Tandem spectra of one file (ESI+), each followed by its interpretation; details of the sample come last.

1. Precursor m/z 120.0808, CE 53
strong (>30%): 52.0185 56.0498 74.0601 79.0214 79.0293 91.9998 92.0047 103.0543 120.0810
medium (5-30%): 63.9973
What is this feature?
The ion is C8H10N+. This ion alone may not settle the call. The spectrum may be mixed. It comes off at 24.4 min.

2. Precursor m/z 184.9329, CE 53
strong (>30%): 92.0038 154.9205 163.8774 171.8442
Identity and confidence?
Likely inorganic or metal-containing ion. (p = 0.65). It comes off at 28.8 min.

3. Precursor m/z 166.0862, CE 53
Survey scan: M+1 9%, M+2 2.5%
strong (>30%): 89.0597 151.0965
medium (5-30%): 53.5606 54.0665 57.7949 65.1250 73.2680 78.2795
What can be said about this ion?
The ion is C9H12NO2+. Some main peaks are unassigned, so the spectrum may be mixed. It comes off at 21.7 min.

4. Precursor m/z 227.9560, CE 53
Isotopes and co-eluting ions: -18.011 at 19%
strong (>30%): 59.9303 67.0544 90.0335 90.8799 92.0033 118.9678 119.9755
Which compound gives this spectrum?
Likely inorganic or metal-containing ion. (p = 0.65). It comes off at 29.2 min.

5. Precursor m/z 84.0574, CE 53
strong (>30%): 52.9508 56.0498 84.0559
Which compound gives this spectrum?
Likely formula C3H5N3 ([M+H]+, ion C3H6N3+). The spectrum may be mixed. It comes off at 23.2 min.

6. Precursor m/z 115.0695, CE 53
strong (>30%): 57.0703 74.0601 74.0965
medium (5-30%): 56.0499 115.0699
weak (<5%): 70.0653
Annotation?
Ion formula probably C4H8N3O+. What was isolated is the M+1 isotope of that ion. It comes off at 20.5 min.

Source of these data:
Acquired on: Thermo Q Exactive Orbitrap
Study design: Tests whether hypothalamic signalling changes the gut environment. Male mice received intracerebroventricular leptin or saline, and duodenal content was profiled by metabolomics four hours later.
Run type: pooled QC
Run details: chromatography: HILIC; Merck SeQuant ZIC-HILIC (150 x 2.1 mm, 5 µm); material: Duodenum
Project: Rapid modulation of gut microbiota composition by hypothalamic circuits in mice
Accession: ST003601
